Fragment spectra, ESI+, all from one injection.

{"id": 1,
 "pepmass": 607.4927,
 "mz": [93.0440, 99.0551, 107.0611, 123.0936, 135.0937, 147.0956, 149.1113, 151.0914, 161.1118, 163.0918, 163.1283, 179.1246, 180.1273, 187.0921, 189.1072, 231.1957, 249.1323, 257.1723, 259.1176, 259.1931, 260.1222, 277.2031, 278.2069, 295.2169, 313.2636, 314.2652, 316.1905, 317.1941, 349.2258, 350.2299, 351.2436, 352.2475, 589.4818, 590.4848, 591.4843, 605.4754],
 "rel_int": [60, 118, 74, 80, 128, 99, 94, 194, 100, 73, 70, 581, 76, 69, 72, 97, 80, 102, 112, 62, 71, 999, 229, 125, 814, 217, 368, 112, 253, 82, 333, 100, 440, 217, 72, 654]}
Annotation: Neutral losses: H2O to 589.4818. By mass alone: 99.0551 C4H7N2O+, 93.0440 C5H5N2+. No confident formula. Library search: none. Elutes at 7.6 min.

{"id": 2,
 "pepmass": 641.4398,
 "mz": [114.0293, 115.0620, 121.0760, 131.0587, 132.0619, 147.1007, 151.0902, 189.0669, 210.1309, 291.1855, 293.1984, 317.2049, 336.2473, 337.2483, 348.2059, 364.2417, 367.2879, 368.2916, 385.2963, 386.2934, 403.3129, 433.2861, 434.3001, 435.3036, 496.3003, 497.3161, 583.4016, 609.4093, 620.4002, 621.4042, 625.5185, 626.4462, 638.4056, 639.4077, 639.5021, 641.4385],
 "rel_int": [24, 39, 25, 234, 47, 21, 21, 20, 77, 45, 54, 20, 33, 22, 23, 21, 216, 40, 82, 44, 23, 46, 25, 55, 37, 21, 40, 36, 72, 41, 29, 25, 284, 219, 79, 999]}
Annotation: By mass alone: 121.0760 C7H9N2+. No confident formula. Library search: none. Elutes at 7.6 min.

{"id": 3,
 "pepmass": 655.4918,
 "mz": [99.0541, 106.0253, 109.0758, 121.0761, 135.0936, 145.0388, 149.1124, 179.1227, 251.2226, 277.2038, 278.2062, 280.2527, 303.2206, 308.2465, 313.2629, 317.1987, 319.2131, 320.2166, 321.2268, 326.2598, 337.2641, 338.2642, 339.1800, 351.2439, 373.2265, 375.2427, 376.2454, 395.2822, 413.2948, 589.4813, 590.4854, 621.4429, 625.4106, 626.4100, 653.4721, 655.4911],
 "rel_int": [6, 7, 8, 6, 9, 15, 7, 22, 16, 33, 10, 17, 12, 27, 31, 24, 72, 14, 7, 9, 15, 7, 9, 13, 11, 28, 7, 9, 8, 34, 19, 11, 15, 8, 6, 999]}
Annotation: By mass alone: 121.0761 C7H9N2+, 109.0758 C6H9N2+. No confident formula. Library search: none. Elutes at 7.6 min.

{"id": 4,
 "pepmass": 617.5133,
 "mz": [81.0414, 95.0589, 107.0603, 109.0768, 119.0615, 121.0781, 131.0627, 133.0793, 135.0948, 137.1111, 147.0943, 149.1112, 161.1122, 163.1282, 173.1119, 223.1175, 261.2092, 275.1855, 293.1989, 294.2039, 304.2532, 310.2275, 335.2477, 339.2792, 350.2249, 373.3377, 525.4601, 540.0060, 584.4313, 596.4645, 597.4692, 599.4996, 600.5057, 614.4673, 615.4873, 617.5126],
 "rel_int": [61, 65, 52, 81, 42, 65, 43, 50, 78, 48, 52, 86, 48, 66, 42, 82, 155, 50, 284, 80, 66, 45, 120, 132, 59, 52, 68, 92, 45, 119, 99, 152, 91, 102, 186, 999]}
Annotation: Neutral losses: H2O to 599.4996. By mass alone: 109.0768 C6H9N2+, 107.0603 C6H7N2+. No confident formula. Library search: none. Elutes at 7.5 min.

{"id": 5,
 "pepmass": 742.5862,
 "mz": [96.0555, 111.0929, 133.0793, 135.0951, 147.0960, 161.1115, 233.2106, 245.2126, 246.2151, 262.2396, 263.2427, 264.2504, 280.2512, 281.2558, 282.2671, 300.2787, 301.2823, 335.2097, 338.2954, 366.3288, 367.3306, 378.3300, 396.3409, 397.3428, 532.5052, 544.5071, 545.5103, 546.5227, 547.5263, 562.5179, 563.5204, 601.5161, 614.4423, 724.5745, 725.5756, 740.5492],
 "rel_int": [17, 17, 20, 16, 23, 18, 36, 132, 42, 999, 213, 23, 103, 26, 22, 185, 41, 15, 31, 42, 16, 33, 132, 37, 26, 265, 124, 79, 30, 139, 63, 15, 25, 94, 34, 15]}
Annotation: Best ion formula, uncertain: C42H80NO9+. Elutes at 7.4 min.

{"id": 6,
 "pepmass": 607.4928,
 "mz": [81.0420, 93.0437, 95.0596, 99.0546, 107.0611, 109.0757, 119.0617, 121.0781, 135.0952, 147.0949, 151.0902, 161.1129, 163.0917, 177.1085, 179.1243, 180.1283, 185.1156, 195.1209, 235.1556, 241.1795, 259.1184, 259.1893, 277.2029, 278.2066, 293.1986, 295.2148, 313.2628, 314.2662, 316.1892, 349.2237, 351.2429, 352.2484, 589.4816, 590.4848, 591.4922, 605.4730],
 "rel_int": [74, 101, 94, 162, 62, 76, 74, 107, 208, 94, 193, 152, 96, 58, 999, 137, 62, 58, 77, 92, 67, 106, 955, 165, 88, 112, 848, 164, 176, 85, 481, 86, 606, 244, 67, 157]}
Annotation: Neutral losses: H2O to 589.4816. By mass alone: 109.0757 C6H9N2+, 99.0546 C4H7N2O+, 95.0596 C5H7N2+. No confident formula. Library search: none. Elutes at 7.6 min.

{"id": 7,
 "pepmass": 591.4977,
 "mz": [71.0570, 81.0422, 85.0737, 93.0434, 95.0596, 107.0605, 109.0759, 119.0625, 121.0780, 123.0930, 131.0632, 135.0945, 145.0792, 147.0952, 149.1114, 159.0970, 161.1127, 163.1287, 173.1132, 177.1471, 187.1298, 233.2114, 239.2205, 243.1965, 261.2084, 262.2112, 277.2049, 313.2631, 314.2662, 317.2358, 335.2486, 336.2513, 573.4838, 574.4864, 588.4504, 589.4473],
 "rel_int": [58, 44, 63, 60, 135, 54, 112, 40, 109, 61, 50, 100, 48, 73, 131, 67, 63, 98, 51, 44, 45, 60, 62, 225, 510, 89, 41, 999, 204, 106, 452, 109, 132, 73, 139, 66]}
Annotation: Neutral losses: H2O to 573.4838. By mass alone: 109.0759 C6H9N2+, 107.0605 C6H7N2+, 95.0596 C5H7N2+. No confident formula. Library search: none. Elutes at 7.5 min.

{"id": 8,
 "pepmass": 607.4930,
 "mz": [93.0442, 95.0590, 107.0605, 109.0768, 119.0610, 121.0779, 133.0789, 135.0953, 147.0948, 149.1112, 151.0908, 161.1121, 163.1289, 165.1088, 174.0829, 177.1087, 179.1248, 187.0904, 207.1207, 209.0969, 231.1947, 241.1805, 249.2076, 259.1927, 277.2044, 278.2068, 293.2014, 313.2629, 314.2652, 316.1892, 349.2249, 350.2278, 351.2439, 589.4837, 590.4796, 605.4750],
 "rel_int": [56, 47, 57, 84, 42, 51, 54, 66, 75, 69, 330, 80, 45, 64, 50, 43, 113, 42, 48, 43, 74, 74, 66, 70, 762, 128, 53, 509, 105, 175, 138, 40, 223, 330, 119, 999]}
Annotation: By mass alone: 109.0768 C6H9N2+, 107.0605 C6H7N2+, 93.0442 C5H5N2+. No confident formula. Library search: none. Elutes at 7.6 min.

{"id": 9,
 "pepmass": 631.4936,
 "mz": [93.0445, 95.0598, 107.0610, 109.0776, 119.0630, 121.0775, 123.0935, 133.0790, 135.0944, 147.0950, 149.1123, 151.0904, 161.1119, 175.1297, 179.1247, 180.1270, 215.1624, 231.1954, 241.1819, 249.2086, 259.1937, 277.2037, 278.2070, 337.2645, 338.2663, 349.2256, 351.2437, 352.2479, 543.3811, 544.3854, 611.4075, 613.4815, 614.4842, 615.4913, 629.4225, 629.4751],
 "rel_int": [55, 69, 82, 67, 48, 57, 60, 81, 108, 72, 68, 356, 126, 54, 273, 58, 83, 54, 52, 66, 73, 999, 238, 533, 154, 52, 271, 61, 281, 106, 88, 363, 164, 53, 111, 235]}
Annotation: Neutral losses: H2O to 613.4815. By mass alone: 95.0598 C5H7N2+, 93.0445 C5H5N2+. No confident formula. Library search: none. Elutes at 7.3 min.

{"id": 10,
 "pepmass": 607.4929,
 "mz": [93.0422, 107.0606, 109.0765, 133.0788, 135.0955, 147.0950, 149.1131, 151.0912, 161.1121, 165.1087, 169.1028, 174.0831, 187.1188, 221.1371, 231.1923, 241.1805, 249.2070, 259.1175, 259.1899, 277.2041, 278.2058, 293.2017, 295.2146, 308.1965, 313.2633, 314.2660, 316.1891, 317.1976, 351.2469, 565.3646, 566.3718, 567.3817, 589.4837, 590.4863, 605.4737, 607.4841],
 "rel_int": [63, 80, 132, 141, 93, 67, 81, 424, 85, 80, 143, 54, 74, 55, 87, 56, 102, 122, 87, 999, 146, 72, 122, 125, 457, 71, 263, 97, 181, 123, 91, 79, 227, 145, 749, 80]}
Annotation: By mass alone: 109.0765 C6H9N2+, 107.0606 C6H7N2+. No confident formula. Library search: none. Elutes at 7.7 min.

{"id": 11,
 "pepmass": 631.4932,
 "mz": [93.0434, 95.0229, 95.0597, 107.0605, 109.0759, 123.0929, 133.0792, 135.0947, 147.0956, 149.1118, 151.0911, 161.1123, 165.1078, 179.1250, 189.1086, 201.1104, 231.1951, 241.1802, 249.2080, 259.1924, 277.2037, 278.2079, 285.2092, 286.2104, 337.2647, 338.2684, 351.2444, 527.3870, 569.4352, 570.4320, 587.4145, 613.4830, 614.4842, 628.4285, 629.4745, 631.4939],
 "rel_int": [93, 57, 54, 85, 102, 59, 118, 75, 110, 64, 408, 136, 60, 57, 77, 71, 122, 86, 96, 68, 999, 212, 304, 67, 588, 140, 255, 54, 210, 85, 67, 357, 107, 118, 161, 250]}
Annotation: Neutral losses: H2O to 613.4830. By mass alone: 109.0759 C6H9N2+, 107.0605 C6H7N2+, 95.0597 C5H7N2+. No confident formula. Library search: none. Elutes at 7.4 min.

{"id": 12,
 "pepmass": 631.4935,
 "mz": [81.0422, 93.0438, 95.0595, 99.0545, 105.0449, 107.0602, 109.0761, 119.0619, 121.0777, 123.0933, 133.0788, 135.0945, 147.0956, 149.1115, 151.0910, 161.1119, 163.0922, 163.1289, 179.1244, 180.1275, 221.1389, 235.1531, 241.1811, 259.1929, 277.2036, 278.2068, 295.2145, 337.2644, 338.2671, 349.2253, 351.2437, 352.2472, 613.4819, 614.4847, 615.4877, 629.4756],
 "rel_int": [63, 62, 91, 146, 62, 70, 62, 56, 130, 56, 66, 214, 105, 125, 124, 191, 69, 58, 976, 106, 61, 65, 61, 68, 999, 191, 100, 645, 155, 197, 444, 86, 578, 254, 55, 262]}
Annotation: Neutral losses: H2O to 613.4819. By mass alone: 109.0761 C6H9N2+, 107.0602 C6H7N2+, 105.0449 C6H5N2+, 99.0545 C4H7N2O+. No confident formula. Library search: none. Elutes at 7.3 min.

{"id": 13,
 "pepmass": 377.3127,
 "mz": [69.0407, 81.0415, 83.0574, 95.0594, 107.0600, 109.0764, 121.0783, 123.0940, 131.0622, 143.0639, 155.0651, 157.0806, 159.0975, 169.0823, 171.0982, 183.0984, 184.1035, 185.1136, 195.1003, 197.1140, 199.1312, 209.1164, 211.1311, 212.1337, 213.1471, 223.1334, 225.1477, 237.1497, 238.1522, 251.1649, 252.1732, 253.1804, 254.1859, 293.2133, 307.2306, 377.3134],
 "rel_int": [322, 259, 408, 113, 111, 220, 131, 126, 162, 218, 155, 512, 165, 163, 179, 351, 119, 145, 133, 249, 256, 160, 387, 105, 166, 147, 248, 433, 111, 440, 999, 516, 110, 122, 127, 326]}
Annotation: By mass alone: 109.0764 C6H9N2+, 107.0600 C6H7N2+. No confident formula. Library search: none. Elutes at 7.3 min.

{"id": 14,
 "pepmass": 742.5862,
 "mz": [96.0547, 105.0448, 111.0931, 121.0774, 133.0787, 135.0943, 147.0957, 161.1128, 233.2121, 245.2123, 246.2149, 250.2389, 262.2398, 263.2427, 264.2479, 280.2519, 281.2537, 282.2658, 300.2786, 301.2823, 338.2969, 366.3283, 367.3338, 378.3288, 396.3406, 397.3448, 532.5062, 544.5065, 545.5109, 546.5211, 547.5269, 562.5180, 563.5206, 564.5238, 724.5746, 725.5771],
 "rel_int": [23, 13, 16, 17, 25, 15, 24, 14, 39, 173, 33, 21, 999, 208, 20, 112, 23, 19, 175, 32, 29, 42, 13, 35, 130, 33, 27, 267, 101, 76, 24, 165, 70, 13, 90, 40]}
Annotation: Best ion formula, uncertain: C42H80NO9+. Elutes at 7.3 min.

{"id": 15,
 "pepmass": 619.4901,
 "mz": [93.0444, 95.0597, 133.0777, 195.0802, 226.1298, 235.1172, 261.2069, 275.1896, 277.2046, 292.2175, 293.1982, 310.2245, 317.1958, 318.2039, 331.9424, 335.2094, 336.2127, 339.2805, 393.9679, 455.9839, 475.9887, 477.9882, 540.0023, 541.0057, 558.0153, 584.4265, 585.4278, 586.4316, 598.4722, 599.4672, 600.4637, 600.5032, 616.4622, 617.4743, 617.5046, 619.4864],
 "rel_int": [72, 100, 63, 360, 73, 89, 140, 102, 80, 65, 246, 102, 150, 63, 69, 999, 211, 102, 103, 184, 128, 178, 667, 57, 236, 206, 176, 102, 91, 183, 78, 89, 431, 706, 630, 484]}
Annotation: By mass alone: 95.0597 C5H7N2+, 93.0444 C5H5N2+. No confident formula. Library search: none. Elutes at 7.5 min.

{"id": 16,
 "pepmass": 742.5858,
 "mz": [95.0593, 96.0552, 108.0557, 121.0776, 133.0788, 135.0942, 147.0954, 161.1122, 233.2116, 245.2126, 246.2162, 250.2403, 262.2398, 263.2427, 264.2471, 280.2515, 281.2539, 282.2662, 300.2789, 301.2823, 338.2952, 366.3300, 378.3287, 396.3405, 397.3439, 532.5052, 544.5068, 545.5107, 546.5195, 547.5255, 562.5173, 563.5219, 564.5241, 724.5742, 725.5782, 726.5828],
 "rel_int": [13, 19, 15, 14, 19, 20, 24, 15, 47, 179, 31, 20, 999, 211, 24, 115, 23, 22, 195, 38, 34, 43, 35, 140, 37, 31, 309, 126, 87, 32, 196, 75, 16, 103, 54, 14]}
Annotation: Best ion formula, uncertain: C42H80NO9+. Elutes at 7.3 min.

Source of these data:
Species: Ramariopsis kunzei
MS platform: impact HD
Study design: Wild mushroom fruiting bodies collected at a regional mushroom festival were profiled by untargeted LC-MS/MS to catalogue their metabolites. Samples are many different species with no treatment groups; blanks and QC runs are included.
Sample metadata: material: mushroom fruiting body tissue; setting: wild collected, mushroom festival, rural; extract: methanol
Project: Mount Pisgah Mushrooms 2019 Samples
